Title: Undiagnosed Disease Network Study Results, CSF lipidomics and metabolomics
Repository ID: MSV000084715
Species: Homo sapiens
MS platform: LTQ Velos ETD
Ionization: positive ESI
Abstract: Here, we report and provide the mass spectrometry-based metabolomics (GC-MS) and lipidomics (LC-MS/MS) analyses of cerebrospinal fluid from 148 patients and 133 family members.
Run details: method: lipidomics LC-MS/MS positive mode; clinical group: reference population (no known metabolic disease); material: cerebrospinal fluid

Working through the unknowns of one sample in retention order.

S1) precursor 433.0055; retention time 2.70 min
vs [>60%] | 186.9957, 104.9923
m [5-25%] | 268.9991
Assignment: Probably not a sample metabolite as such: salt cluster ion, C10H15O10Na6+. Confidence 0.87.

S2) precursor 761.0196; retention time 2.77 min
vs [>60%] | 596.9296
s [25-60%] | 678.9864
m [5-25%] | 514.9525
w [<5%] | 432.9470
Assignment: Probably not a sample metabolite as such: salt cluster ion, C18H27O18Na10+. This scan alone may not settle the call. Confidence 0.84.

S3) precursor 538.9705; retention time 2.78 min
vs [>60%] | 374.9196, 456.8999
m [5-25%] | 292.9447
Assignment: Likely inorganic or metal-containing ion. Confidence 0.80.

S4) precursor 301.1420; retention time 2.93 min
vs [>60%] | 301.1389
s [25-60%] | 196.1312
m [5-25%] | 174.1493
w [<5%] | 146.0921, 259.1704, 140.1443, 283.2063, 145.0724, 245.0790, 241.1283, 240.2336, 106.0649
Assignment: Best ion formula, uncertain: C16H22NaO4+. Another ion of the same compound would help confirm this.

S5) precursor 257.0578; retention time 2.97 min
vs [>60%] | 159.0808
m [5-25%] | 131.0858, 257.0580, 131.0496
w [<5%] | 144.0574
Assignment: Precursor loses H3PO4 to 159.0808. Tentative formulas, best first: C11H14O5P+, score 0.54; C12H14ClO4+, score 0.34. The first would be C11H13O5P as [M+H]+. If C11H14O5P+: fragments: 159.0808 C11H11O+, 131.0858 C10H11+, 131.0496 C9H7O+. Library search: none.

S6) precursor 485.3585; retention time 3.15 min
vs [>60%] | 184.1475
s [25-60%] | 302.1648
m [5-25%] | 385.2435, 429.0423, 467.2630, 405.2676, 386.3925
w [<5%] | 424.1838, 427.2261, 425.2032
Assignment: The ion is C26H49N2O6+. This scan alone may not settle the call.

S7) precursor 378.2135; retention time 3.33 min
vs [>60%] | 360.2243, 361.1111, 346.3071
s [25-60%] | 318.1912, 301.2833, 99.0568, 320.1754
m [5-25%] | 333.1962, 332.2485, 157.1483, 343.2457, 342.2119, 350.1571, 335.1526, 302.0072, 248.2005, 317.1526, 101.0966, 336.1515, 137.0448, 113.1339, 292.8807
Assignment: By mass alone: 101.0966 C6H13O+. No confident formula. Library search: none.

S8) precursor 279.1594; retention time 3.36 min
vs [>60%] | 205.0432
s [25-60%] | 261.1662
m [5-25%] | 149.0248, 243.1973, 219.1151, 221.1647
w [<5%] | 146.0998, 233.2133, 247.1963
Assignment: The ion is C16H23O4+. This scan alone may not settle the call. Some main peaks are unassigned, so the spectrum may be mixed.

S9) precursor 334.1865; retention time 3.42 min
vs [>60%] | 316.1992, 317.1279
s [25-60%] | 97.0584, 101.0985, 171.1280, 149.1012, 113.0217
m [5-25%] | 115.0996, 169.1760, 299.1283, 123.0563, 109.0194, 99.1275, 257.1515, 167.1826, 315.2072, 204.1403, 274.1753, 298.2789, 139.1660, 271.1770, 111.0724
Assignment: The ion is C15H28NO7+. This scan alone may not settle the call. Some main peaks are unassigned, so the spectrum may be mixed.

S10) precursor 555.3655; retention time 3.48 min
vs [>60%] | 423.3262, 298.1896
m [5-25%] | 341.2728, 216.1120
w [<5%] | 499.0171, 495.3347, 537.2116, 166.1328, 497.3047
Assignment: Best ion formula, uncertain: C29H51N2O8+. This scan alone may not settle the call.

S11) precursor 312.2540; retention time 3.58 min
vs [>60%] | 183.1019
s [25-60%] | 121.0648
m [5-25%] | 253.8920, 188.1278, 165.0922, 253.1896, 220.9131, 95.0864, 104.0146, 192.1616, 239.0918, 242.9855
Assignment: Tentative formulas, best first: C18H34NO3+, score 0.70. The first would be C18H33NO3 as [M+H]+. If C18H34NO3+: fragment formulas: 188.1278 C9H18NO3+, 183.1019 C10H15O3+, 165.0922 C10H13O2+, 121.0648 C8H9O+, 95.0864 C7H11+. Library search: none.

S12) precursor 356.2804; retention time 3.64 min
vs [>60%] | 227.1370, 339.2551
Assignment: The ion is C20H38NO4+. This scan alone may not settle the call. Some main peaks are unassigned, so the spectrum may be mixed.

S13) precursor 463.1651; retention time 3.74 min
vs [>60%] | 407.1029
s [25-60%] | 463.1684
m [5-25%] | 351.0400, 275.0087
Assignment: Precursor loses C4H8 to 407.1029. Tentative formulas, best first: C29H23N2O4+, score 0.61; C21H27N4O6S+, score 0.16. The first would be C29H22N2O4 as [M+H]+. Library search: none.

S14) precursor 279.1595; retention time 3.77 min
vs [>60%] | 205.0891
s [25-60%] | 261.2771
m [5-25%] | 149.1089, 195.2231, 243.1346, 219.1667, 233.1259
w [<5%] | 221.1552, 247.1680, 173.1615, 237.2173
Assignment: The ion is C16H23O4+. This scan alone may not settle the call. Some main peaks are unassigned, so the spectrum may be mixed.

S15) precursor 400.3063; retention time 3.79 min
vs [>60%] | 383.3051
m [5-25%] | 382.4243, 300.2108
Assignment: Best ion formula, uncertain: C22H42NO5+. Confidence 0.76.

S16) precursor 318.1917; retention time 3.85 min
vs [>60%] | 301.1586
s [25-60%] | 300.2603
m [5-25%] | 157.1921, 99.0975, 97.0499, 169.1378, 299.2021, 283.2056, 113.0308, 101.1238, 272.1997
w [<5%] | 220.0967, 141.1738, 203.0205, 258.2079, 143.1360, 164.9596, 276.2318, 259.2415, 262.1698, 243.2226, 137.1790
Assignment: The ion is C15H28NO6+. This scan alone may not settle the call.

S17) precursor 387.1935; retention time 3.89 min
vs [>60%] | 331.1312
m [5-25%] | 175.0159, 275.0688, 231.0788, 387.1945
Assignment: Precursor loses C4H8 to 331.1312. Tentative formulas, best first: C19H32O6P+, score 0.56; C24H28NaO3+, score 0.09. If C19H32O6P+: peaks explained: 331.1312 C15H24O6P+, 275.0688 C11H16O6P+, 231.0788 C10H16O4P+, 175.0159 C6H8O4P+. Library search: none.

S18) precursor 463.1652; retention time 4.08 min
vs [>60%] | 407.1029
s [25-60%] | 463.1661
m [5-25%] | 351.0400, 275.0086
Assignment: Precursor loses C4H8 to 407.1029. Tentative formulas, best first: C29H23N2O4+, score 0.26. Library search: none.

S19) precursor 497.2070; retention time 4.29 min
vs [>60%] | 419.2078 [C24H27N4O3+ (CH3ClN2 lost)]
s [25-60%] | 465.1807 [C24H26ClN6O2+ (CH4O lost)], 401.2301, 479.1913
m [5-25%] | 447.1624, 197.0674 [C7H9N4O3+], 441.1471, 440.1735 [C24H27ClN3O3+ (CH3N3 lost)]
Assignment: [M+H]+ of C25H29ClN6O3, probably CCC(=O)Nc1cccc(Oc2nc(Nc3ccc(N4CCN(C)CC4)cc3OC)ncc2Cl)c1. This scan alone may not settle the call. Confidence 0.71.
Possible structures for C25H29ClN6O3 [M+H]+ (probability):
- CCC(=O)Nc1cccc(Oc2nc(Nc3ccc(N4CCN(C)CC4)cc3OC)ncc2Cl)c1 71%
- something else 29%

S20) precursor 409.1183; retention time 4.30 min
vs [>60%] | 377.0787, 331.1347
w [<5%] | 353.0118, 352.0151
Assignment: Likely metal adduct ion. This scan alone may not settle the call. Confidence 0.79.

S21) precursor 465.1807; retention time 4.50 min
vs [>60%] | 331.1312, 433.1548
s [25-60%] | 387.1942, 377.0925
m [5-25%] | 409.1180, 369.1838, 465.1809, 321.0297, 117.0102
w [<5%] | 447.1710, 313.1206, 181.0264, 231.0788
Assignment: Precursor loses CH4O to 433.1548, C4H8 to 409.1180. Tentative formulas, best first: C20H35O8P2+, score 0.60. The first would be C20H34O8P2 as [M+H]+. If C20H35O8P2+: assigned ions: 447.1710 C20H33O7P2+, 433.1548 C19H31O7P2+, 409.1180 C16H27O8P2+, 377.0925 C15H23O7P2+, 369.1838 C19H30O5P+, 321.0297 C11H15O7P2+, 313.1206 C15H22O5P+, 181.0264 C5H10O5P+. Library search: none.

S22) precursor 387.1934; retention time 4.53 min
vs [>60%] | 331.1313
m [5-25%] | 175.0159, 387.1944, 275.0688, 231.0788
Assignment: Precursor loses C4H8 to 331.1313. Tentative formulas, best first: C19H32O6P+, score 0.57; C24H28NaO3+, score 0.09. If C19H32O6P+: main product ions: 331.1313 C15H24O6P+, 275.0688 C11H16O6P+, 231.0788 C10H16O4P+, 175.0159 C6H8O4P+. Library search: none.
